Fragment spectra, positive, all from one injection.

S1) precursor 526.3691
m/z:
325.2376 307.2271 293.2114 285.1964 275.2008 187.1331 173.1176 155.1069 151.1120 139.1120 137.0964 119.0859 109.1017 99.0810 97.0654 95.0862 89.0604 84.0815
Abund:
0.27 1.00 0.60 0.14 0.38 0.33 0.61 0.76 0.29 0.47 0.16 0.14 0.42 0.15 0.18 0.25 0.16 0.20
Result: Small ions: 151.1120 C10H15O+, 137.0964 C9H13O+, 119.0859 C9H11+, 109.1017 C8H13+, 99.0810 C6H11O+, 97.0654 C6H9O+, 95.0862 C7H11+, 89.0604 C4H9O2+, 84.0815 C5H10N+. Commonly read as 89.0604 (polyethylene glycol unit), 84.0815 (lysine or pipecolate immonium), though other structures fit. Formula: undetermined. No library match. RT 9.9 min.

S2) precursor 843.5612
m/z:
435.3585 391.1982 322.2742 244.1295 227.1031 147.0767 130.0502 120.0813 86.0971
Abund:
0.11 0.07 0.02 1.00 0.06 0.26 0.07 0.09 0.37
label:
[C26H47N2O3+] - - [C10H18N3O4+] [C10H15N2O4+] [C5H11N2O3+] [C5H8NO3+] [C8H10N+] [C5H12N+]
Result: Tentative composition C45H75N6O9+. Class: Polypeptides. RT 9.9 min.

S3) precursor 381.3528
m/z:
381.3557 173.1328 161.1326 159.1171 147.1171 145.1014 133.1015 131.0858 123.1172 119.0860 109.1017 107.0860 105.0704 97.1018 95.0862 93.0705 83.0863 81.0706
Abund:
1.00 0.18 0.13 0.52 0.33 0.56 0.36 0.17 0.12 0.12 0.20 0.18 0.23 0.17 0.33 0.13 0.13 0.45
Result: Ranked ion formulas (unconfirmed): C28H45+ 0.78. If C28H45+: fragment formulas: 173.1328 C13H17+, 161.1326 C12H17+, 159.1171 C12H15+, 147.1171 C11H15+, 145.1014 C11H13+, 133.1015 C10H13+, 131.0858 C10H11+, 123.1172 C9H15+, 119.0860 C9H11+, 109.1017 C8H13+, 107.0860 C8H11+, 105.0704 C8H9+, 97.1018 C7H13+, 95.0862 C7H11+, 93.0705 C7H9+, 83.0863 C6H11+, 81.0706 C6H9+. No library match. RT 10.0 min.

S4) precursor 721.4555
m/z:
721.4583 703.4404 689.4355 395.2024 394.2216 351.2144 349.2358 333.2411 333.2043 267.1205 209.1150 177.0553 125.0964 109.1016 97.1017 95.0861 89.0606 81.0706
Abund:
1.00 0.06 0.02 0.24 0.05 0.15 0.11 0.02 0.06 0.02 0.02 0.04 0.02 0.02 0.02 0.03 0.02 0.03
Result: Small ions: 125.0964 C8H13O+, 109.1016 C8H13+, 97.1017 C7H13+, 95.0861 C7H11+, 89.0606 C4H9O2+, 81.0706 C6H9+. Formula: undetermined. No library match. RT 10.0 min.

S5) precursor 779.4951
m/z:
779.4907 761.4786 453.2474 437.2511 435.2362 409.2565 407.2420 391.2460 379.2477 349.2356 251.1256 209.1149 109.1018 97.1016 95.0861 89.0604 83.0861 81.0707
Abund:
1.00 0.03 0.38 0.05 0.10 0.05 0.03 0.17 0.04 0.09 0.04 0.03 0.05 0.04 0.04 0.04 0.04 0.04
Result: Small ions: 109.1018 C8H13+, 97.1016 C7H13+, 95.0861 C7H11+, 89.0604 C4H9O2+, 83.0861 C6H11+, 81.0707 C6H9+. Formula: undetermined. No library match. RT 10.0 min.

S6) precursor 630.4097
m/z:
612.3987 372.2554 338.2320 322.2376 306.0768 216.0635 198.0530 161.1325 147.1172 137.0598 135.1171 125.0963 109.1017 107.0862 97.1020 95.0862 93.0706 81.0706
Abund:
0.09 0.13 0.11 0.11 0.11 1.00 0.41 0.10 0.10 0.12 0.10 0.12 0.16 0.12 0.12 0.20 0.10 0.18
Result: Small ions: 161.1325 C12H17+, 147.1172 C11H15+, 135.1171 C10H15+, 125.0963 C8H13O+, 109.1017 C8H13+, 107.0862 C8H11+, 97.1020 C7H13+, 95.0862 C7H11+, 93.0706 C7H9+, 81.0706 C6H9+. Ranked ion formulas (unconfirmed): C33H57N3NaO7+ 0.13. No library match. RT 10.1 min.

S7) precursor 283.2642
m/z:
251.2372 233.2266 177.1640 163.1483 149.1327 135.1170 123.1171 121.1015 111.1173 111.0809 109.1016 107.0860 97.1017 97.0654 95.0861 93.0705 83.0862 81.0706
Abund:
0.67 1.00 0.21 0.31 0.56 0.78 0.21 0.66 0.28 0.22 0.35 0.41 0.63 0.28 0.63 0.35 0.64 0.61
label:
[C17H31O+ loss of CH4O] [C17H29+ loss of CH6O2] - - [C11H17+] [C10H15+] [C9H15+] [C9H13+] [C8H15+] [C7H11O+] [C8H13+] [C8H11+] [C7H13+] [C6H9O+] [C7H11+] [C7H9+] [C6H11+] [C6H9+]
Result: The ion is C18H35O2+. Class: Fatty Acyls. RT 10.1 min.

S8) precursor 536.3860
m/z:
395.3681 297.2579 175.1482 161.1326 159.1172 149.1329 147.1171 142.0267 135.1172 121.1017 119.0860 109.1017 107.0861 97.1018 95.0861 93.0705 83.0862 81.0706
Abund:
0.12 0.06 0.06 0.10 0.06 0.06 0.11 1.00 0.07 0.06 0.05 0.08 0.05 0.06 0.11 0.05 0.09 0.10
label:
[C29H47+] [C22H33+] [C13H19+] [C12H17+] [C12H15+] [C11H17+] [C11H15+] [C2H9NO4P+] [C10H15+] [C9H13+] [C9H11+] [C8H13+] [C8H11+] [C7H13+] [C7H11+] [C7H9+] [C6H11+] [C6H9+]
Result: Ion C31H55NO4P+, likely [M+H]+ of C31H54NO4P; structure open. This scan alone may not settle the call. RT 10.2 min.
Chance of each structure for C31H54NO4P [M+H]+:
- CCC(C=CC(C)C1CCC2C3CC=C4CC(OP(=O)(O)OCCN)CCC4(C)C3CCC12C)C(C)C (in silico), p=0.18
- something else, p=0.82

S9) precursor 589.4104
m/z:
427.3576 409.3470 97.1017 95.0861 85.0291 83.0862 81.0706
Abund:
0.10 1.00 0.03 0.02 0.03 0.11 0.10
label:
[C29H47O2+] [C29H45O+] - - - [C6H11+] [C6H9+]
Result: Tentatively CCC(C=CC(C)C1CCC2C3C(=O)C=C4CC(OC5OC(CO)C(O)C(O)C5O)CCC4(C)C3CCC12C)C(C)C or a related isomer (C35H56O7, [M+H]+). Class: Steroids and steroid derivatives. RT 10.2 min.
Chance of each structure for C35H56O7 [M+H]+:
- CCC(C=CC(C)C1CCC2C3C(=O)C=C4CC(OC5OC(CO)C(O)C(O)C5O)CCC4(C)C3CCC12C)C(C)C, p=0.40
- COC12CC=C3C(=CCC4(C)C3CCC4C(C)C=CC(C)C(C)C)C1(C)CCC(OC1OC(CO)C(O)C(O)C1O)C2, p=0.05
- something else, p=0.55

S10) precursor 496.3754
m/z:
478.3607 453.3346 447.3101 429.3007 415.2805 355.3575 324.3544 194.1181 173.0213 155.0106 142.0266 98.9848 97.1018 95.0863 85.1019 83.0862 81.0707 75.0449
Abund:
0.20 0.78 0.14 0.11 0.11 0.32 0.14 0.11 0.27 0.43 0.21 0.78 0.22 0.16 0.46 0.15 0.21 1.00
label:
- [C23H50O6P+ loss of C2H5N] - - - [C23H47O2+] - [C11H16NO2+] [C3H10O6P+] [C3H8O5P+] [C2H9NO4P+] [H4O4P+] [C7H13+] [C7H11+] [C6H13+] [C6H11+] [C6H9+] [C3H7O2+]
Result: Tentatively the lipid LPE O-20:0 (C25H54NO6P, [M+H]+). RT 10.2 min.

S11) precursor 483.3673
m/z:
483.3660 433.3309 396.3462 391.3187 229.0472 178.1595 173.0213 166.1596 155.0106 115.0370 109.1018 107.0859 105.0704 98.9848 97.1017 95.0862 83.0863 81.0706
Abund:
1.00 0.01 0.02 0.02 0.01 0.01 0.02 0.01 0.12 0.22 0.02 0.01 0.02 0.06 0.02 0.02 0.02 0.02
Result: Small ions: 166.1596 C11H20N+, 109.1018 C8H13+, 107.0859 C8H11+, 105.0704 C8H9+, 97.1017 C7H13+, 95.0862 C7H11+, 83.0863 C6H11+, 81.0706 C6H9+. Formula: undetermined. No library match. RT 10.2 min.

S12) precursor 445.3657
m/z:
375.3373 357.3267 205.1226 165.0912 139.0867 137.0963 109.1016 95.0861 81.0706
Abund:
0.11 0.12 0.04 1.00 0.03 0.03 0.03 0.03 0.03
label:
- - [C13H17O2+] [C10H13O2+] - - - - -
Result: Ion C29H49O3+, likely [M+H]+ of C29H48O3; structure open. Class: Prenol lipids. RT 10.3 min.
Chance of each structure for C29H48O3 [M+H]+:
- Cc1c(C)c2c(c(C)c1O)CCC(C)(CCCC(C)CCCC(C)CCCC(C)C=O)O2 (in silico), p=0.09
- Cc1c(C)c2c(c(C)c1O)CCC(C)(CCCC(C)CCCC(C)CCCC1(C)CO1)O2 (in silico), p=0.04
- Cc1c(C)c2c(c(C)c1O)CC(=O)C(C)(CCCC(C)CCCC(C)CCCC(C)C)O2, p=0.03
- something else, p=0.84

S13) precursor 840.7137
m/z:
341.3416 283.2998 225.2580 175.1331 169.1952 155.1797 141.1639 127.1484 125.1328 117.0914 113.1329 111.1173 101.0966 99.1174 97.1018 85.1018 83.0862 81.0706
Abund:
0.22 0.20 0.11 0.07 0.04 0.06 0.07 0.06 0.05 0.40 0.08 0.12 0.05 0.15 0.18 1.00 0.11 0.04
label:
[C22H45O2+] [C19H39O+] [C16H33+] [C9H19O3+] [C12H25+] [C11H23+] [C10H21+] [C9H19+] [C9H17+] [C6H13O2+] [C8H17+] [C8H15+] [C6H13O+] [C7H15+] [C7H13+] [C6H13+] [C6H11+] -
Result: Ion C46H98NO11+, likely [M+NH4]+ of C46H94O11; structure open. RT 10.4 min.
Chance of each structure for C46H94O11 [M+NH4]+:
- CCCCCCCCCCCCCCCCOCC(C)OCC(C)OCC(C)OCC(C)OCC(C)OCC(C)OCC(C)OCC(C)OCC(C)OCC(C)O (in silico), p=0.20
- something else, p=0.80

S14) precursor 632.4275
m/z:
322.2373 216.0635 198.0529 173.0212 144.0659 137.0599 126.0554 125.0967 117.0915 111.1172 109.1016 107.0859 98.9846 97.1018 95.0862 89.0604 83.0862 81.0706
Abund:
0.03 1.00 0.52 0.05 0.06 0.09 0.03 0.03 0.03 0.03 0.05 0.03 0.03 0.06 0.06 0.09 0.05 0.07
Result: Small ions: 144.0659 C6H10NO3+, 97.1018 C7H13+, 95.0862 C7H11+, 89.0604 C4H9O2+, 81.0706 C6H9+. Ranked ion formulas (unconfirmed): C33H63NO8P+ 0.40; C35H58N3O7+ 0.30. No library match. RT 10.4 min.

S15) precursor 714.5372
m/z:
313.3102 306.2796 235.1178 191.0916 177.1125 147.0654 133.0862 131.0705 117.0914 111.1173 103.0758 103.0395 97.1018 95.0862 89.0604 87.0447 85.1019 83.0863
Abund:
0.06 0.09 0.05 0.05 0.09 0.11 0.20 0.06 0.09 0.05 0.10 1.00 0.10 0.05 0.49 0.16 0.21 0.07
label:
[C20H41O2+] [C20H36NO+] [C10H19O6+] [C8H15O5+] [C8H17O4+] [C6H11O4+] [C6H13O3+] [C6H11O3+] [C6H13O2+] [C8H15+] [C5H11O2+] [C4H7O3+] [C7H13+] [C7H11+] [C4H9O2+] [C4H7O2+] [C6H13+] [C6H11+]
Result: Tentatively CCCCCCCCCCCCCCCCOCCOCCOCCOCCOCCOCCOCCOCCOCCOCC(=O)O or a related isomer (C36H72O12, [M+NH4]+). RT 10.6 min.
Chance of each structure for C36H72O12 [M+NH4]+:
- CCCCCCCCCCCCCCCCOCCOCCOCCOCCOCCOCCOCCOCCOCCOCC(=O)O, p=0.52
- something else, p=0.48

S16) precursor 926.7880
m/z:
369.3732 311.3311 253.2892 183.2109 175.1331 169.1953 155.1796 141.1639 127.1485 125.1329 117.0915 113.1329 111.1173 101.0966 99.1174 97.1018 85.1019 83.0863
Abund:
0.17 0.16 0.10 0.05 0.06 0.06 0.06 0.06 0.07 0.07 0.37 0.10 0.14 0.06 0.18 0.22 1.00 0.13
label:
[C24H49O2+] [C21H43O+] [C18H37+] [C13H27+] [C9H19O3+] [C12H25+] [C11H23+] [C10H21+] [C9H19+] [C9H17+] [C6H13O2+] [C8H17+] [C8H15+] [C6H13O+] [C7H15+] [C7H13+] [C6H13+] [C6H11+]
Result: Tentative composition C51H108NO12+. RT 10.7 min.
Chance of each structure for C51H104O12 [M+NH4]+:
- CCCCCCCCCCCCCCCCCCOCC(C)OCC(C)OCC(C)OCC(C)OCC(C)OCC(C)OCC(C)OCC(C)OCC(C)OCC(C)OCC(C)O (in silico), p=0.16
- something else, p=0.84

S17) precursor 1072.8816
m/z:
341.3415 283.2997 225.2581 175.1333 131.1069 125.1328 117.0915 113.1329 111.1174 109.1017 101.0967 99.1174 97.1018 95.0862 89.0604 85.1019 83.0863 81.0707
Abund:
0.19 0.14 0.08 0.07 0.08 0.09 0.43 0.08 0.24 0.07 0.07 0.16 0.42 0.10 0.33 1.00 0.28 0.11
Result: Small ions: 131.1069 C7H15O2+, 125.1328 C9H17+, 117.0915 C6H13O2+, 113.1329 C8H17+, 111.1174 C8H15+, 109.1017 C8H13+, 101.0967 C6H13O+, 99.1174 C7H15+, 97.1018 C7H13+, 95.0862 C7H11+, 89.0604 C4H9O2+, 85.1019 C6H13+, 83.0863 C6H11+, 81.0707 C6H9+. Commonly read as 89.0604 (polyethylene glycol unit), though other structures fit. Formula: undetermined. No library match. RT 10.7 min.

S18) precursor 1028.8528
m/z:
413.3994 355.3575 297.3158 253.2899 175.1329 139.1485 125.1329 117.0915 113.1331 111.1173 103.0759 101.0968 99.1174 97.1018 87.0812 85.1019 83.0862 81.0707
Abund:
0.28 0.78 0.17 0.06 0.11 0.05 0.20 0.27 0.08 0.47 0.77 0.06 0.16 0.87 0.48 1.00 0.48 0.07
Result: Small ions: 139.1485 C10H19+, 125.1329 C9H17+, 117.0915 C6H13O2+, 113.1331 C8H17+, 111.1173 C8H15+, 103.0759 C5H11O2+, 101.0968 C6H13O+, 99.1174 C7H15+, 97.1018 C7H13+, 87.0812 C5H11O+, 85.1019 C6H13+, 83.0862 C6H11+, 81.0707 C6H9+. Formula: undetermined. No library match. RT 10.8 min.

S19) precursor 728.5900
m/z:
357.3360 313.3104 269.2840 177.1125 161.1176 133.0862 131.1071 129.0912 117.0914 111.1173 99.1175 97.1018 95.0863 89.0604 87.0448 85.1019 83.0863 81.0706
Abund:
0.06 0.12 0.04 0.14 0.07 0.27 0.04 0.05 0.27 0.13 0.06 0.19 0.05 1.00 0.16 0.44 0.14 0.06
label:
[C22H45O3+] [C20H41O2+] [C18H37O+] - [C8H17O3+] - [C7H15O2+] [C7H13O2+] [C6H13O2+] [C8H15+] [C7H15+] [C7H13+] [C7H11+] - [C4H7O2+] [C6H13+] [C6H11+] [C6H9+]
Result: Tentatively CCCCCCCCCCCCCCCCCCOCCOCCOCCOCCOCCOCCOCCOCCOCCOCCO or a related isomer (C38H78O11, [M+NH4]+). Class: Organooxygen compounds. RT 10.9 min.
Chance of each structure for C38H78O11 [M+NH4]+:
- CCCCCCCCCCCCCCCCCCOCCOCCOCCOCCOCCOCCOCCOCCOCCOCCO, p=0.50
- something else, p=0.50

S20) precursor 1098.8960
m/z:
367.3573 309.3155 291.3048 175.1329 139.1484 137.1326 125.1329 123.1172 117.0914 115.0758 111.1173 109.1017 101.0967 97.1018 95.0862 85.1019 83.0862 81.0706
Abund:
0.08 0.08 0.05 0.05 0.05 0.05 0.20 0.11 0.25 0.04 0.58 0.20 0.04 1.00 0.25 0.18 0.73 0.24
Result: Small ions: 139.1484 C10H19+, 125.1329 C9H17+, 123.1172 C9H15+, 117.0914 C6H13O2+, 111.1173 C8H15+, 109.1017 C8H13+, 97.1018 C7H13+, 95.0862 C7H11+, 85.1019 C6H13+, 83.0862 C6H11+, 81.0706 C6H9+. Formula: undetermined. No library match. RT 10.9 min.

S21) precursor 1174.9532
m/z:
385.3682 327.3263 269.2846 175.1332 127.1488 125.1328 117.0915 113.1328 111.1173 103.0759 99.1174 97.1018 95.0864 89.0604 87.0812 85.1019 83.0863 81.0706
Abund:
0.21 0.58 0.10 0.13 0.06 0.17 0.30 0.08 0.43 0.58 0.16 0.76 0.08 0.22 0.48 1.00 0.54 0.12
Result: Small ions: 127.1488 C9H19+, 125.1328 C9H17+, 117.0915 C6H13O2+, 113.1328 C8H17+, 111.1173 C8H15+, 103.0759 C5H11O2+, 99.1174 C7H15+, 97.1018 C7H13+, 95.0864 C7H11+, 89.0604 C4H9O2+, 87.0812 C5H11O+, 85.1019 C6H13+, 83.0863 C6H11+, 81.0706 C6H9+. Commonly read as 89.0604 (polyethylene glycol unit), though other structures fit. Formula: undetermined. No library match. RT 10.9 min.

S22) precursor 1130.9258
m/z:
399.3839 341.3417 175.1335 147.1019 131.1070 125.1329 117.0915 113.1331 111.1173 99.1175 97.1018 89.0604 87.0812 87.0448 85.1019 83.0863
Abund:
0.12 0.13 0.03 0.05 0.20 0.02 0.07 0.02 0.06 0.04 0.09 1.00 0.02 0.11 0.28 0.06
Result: Small ions: 147.1019 C7H15O3+, 131.1070 C7H15O2+, 117.0915 C6H13O2+, 111.1173 C8H15+, 97.1018 C7H13+, 89.0604 C4H9O2+, 87.0448 C4H7O2+, 85.1019 C6H13+, 83.0863 C6H11+. Commonly read as 89.0604 (polyethylene glycol unit), though other structures fit. Formula: undetermined. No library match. RT 10.9 min.

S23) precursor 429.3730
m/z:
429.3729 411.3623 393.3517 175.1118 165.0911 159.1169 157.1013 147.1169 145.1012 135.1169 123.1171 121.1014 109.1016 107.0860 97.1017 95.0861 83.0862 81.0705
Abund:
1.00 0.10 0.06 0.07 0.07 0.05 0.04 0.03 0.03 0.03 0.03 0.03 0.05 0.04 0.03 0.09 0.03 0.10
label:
[C29H49O2+ precursor] [C29H47O+ loss of H2O] [C29H45+ loss of 2 H2O] [C12H15O+] [C10H13O2+] [C12H15+] [C12H13+] [C11H15+] [C11H13+] [C10H15+] [C9H15+] [C9H13+] [C8H13+] [C8H11+] [C7H13+] [C7H11+] [C6H11+] [C6H9+]
Result: Tentatively CCC(CCC(C)C1CCC2C3C(=O)C=C4CC(O)CCC4(C)C3CCC12C)C(C)C or a related isomer (C29H48O2, [M+H]+). Class: Steroids and steroid derivatives. RT 11.1 min.
Chance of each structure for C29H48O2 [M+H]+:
- CCC(CCC(C)C1CCC2C3C(=O)C=C4CC(O)CCC4(C)C3CCC12C)C(C)C, p=0.36
- Stigmastane-3,6-dione, CCC(CCC(C)C1CCC2C3CC(=O)C4CC(=O)CCC4(C)C3CCC12C)C(C)C, p=0.05
- CCC(CCC(C)C1CCC2C3C(C=O)=C4CC(O)CCC4(C)C3CCC12C)C(C)C, p=0.05
- CCC(CCC(C)C1CCC2C3C(=O)C(=O)C4CCCCC4(C)C3CCC12C)C(C)C, p=0.04
- CC(C)C(CCO)CCC(C)C1CCC2C3C(=O)C=C4CCCCC4(C)C3CCC12C, p=0.03
- something else, p=0.47

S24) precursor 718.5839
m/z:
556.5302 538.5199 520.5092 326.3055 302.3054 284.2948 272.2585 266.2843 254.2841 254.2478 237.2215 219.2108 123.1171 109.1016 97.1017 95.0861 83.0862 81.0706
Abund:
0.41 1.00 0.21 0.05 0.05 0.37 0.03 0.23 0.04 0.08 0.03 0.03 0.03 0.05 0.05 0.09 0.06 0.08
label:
[C34H70NO4+] [C34H68NO3+] [C34H66NO2+] [C20H40NO2+] [C18H40NO2+] [C18H38NO+] - [C18H36N+] [C17H36N+] [C16H32NO+] - - - [C8H13+] [C7H13+] [C7H11+] [C6H11+] [C6H9+]
Result: Tentatively the lipid HexCer 34:0;O3 (C40H79NO9, [M+H]+). RT 11.3 min.

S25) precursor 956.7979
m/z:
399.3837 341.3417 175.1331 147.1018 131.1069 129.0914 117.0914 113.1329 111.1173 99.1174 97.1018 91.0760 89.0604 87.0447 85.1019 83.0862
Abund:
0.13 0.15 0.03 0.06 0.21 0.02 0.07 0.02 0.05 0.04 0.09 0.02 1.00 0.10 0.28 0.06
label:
[C25H51O3+] [C22H45O2+] - [C7H15O3+] [C7H15O2+] - [C6H13O2+] - [C8H15+] [C7H15+] [C7H13+] - - [C4H7O2+] [C6H13+] [C6H11+]
Result: Tentative composition C52H110NO13+. RT 11.3 min.

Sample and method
Sample origin: Mus musculus
Mass spectrometer: Q Exactive
Study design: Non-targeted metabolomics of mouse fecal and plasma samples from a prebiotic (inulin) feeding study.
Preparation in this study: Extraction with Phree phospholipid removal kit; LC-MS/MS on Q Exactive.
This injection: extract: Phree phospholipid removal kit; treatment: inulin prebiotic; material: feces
Title: Plasma and Fecal Samples
Keywords: metabolomics, plasma
